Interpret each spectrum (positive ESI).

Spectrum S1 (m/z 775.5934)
{"mz": [146.9818, 184.0733, 272.2965, 474.2972, 570.5477, 592.5291, 716.5219, 775.5951], "abundance": [999, 46, 33, 59, 524, 677, 170, 61], "annotation": ["", "C5H15NO4P+", "", "C24H45NO6P+", "", "C37H70NO4+", "C39H75NO8P+ (C3H9N lost)", "precursor"]}
Which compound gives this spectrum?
Best ion formula, uncertain: C42H84N2O8P+. A better scan would help confirm this. (p = 0.78). Observed at 19.3 min.

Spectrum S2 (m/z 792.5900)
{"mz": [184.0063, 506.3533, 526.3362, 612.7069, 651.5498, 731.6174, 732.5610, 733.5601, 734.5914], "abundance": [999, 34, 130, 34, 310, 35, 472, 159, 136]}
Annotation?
Best ion formula, uncertain: C46H83NO7P+. Class: Glycerophospholipids. A better scan would help confirm this. (p = 0.82). Observed at 20.0 min.

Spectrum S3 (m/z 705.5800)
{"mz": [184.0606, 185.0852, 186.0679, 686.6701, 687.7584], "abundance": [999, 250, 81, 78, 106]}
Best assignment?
Best ion formula, uncertain: C40H82O7P+. A better scan would help confirm this. Much of the strong signal is not assigned to this ion. Observed at 18.2 min.

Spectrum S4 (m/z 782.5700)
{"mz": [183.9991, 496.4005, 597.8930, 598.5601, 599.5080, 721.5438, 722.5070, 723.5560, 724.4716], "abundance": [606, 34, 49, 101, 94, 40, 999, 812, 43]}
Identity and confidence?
Best ion formula, uncertain: C44H81NO8P+. A better scan would help confirm this. Observed at 18.9 min.

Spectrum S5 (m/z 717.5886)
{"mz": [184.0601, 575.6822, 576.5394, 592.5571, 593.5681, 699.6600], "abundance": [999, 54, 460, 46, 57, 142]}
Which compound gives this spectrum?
Best ion formula, uncertain: C40H82N2O6P+. A better scan would help confirm this. Observed at 19.2 min.

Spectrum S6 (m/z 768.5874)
{"mz": [184.0492, 502.2805, 627.5499, 707.7164, 708.5331, 709.5386], "abundance": [999, 63, 165, 61, 488, 174], "annotation": ["", "", "", "", "C41H75NO6P+ (C3H8O lost)", ""]}
Best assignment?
Tentatively the lipid PC 36:2 (C44H84NO8P, [M+H-H2O]+). (p = 0.67). Observed at 20.1 min.

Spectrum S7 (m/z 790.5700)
{"mz": [146.9818, 184.0729, 585.5244, 607.5064, 731.4990, 790.5715], "abundance": [586, 31, 286, 795, 999, 51], "annotation": ["C2H5NaO4P+", "", "C39H69O3+", "", "C41H73NaO7P+ (C3H9N lost)", "precursor"]}
Best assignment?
C44H82NNaO7P+; most likely C44H82NO7P as [M+Na]+. No structure assigned. Class: Glycerophospholipids. (p = 0.75). Observed at 19.9 min.

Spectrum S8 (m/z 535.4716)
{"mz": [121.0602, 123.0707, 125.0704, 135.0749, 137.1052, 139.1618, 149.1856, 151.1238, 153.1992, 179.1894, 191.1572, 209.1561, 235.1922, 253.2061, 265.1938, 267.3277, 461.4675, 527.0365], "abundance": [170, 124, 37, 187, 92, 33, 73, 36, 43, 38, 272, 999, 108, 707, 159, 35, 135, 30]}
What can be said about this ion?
The ion is C34H63O4+. A better scan would help confirm this. Observed at 17.9 min.

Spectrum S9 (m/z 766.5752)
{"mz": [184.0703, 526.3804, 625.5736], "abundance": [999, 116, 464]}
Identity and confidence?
Best ion formula, uncertain: C44H81NO7P+. Observed at 19.5 min.

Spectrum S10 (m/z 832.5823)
{"mz": [184.0440, 648.6046, 649.5736, 772.5142, 773.6034], "abundance": [999, 56, 44, 456, 262], "annotation": ["", "", "C41H77O5+", "", ""]}
Annotation?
Best ion formula, uncertain: C48H83NO8P+. Class: Glycerophospholipids. A better scan would help confirm this. (p = 0.74). Observed at 18.7 min.

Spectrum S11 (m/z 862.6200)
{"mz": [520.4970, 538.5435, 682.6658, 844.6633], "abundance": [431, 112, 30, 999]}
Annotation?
Best ion formula, uncertain: C46H88NO13+. A better scan would help confirm this. Much of the strong signal is not assigned to this ion. Observed at 18.2 min.

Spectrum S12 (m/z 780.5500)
{"mz": [146.9817, 184.0732, 465.2403, 575.5032, 597.4848, 721.4774, 780.5507], "abundance": [754, 213, 39, 339, 999, 417, 304], "annotation": ["C2H5NaO4P+", "", "", "", "", "C39H71NaO8P+ (C3H9N lost)", "precursor"]}
Annotation?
C42H80NNaO8P+; most likely C42H80NO8P as [M+Na]+. No structure assigned. Class: Glycerophospholipids. (p = 0.82). Observed at 19.0 min.

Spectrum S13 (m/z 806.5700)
{"mz": [146.9818, 184.0734, 465.2375, 601.5196, 623.5016, 747.4935, 806.5671], "abundance": [512, 101, 31, 251, 999, 563, 333], "annotation": ["C2H5NaO4P+", "", "", "C39H69O4+", "", "C41H73NaO8P+ (C3H9N lost)", "precursor"]}
Annotation?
Probably PC 36:3, C44H82NO8P, as [M+Na]+. (p = 0.84). Observed at 19.1 min.

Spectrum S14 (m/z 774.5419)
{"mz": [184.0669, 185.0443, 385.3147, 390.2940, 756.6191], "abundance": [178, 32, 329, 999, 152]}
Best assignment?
Best ion formula, uncertain: C45H77NO7P+. A better scan would help confirm this. Observed at 19.8 min.

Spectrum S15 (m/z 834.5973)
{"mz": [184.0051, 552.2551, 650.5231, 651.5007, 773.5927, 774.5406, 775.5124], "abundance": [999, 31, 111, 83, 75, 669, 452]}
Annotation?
The ion is C48H85NO8P+. A better scan would help confirm this. Observed at 19.9 min.

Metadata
Instrument: LTQ Velos ETD
Run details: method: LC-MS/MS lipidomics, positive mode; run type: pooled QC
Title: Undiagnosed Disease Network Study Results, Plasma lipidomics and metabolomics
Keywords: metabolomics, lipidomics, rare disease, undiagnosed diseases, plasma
